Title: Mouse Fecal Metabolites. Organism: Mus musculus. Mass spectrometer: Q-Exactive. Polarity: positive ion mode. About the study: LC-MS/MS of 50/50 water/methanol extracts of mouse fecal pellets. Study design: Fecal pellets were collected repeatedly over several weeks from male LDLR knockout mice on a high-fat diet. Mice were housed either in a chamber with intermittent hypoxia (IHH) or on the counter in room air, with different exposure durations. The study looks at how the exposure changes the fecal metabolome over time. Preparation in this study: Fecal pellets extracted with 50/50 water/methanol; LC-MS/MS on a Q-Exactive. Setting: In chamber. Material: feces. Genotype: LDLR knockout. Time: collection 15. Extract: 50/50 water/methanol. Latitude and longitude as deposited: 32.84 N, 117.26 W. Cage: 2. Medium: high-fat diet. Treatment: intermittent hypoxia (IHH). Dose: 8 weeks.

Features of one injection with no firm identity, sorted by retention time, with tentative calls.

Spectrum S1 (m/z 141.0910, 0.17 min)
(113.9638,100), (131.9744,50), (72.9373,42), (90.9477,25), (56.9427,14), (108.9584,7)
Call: Ion C8H13O2+, likely [M+H]+ of C8H12O2; structure open. Much of the strong signal is not assigned to this ion.

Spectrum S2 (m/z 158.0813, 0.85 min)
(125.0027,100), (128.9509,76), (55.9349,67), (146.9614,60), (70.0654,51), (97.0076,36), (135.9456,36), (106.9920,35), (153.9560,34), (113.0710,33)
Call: Tentative composition C7H12NO3+. Much of the strong signal is not assigned to this ion.

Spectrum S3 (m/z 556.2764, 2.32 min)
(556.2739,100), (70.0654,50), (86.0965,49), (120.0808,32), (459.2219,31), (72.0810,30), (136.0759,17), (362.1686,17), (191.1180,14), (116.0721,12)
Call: Ion C26H39N5NaO7+, likely [M+Na]+ of C26H39N5O7; structure open. This ion alone may not settle the call. Estimated probability 0.81.
Peak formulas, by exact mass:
556.2739: C26H39N5NaO7+ (precursor)
191.1180: C11H15N2O+
136.0759: C8H10NO+
120.0808: C8H10N+
86.0965: C5H12N+
72.0810: C4H10N+
70.0654: C4H8N+

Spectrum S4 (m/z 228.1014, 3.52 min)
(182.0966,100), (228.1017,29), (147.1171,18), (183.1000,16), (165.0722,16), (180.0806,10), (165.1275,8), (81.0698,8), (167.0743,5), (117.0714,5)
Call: Ion C14H14NO2+, likely [M+H]+ of C14H13NO2; structure open. Estimated probability 0.76.
Peak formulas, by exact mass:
228.1017: C14H14NO2+ (precursor)
182.0966: C13H12N+ (loss of CH2O2)
180.0806: C13H10N+ (loss of CH4O2)
81.0698: C6H9+

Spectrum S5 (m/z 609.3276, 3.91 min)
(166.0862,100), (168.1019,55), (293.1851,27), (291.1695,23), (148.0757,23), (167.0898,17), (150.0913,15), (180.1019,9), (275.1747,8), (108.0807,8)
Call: Ion C33H45N4O7+, likely [M+H]+ of C33H44N4O7; structure open. Estimated probability 0.88.
Peak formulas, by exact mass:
293.1851: C16H25N2O3+
291.1695: C16H23N2O3+
275.1747: C16H23N2O2+
180.1019: C10H14NO2+
168.1019: C9H14NO2+
166.0862: C9H12NO2+
150.0913: C9H12NO+
148.0757: C9H10NO+
108.0807: C7H10N+
Candidates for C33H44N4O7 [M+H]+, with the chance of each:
CCC1=C(C)C(Cc2[nH]c(Cc3[nH]c(CC4NC(=O)C(C)=C4CCO)c(C)c3CCC(=O)O)c(CCC(=O)O)c2C)NC1=O, p=0.10
none of these, p=0.90

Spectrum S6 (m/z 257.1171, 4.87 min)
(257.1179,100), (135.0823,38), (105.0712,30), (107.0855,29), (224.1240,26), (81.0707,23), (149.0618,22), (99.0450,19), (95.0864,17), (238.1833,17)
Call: Tentative composition C16H17O3+.
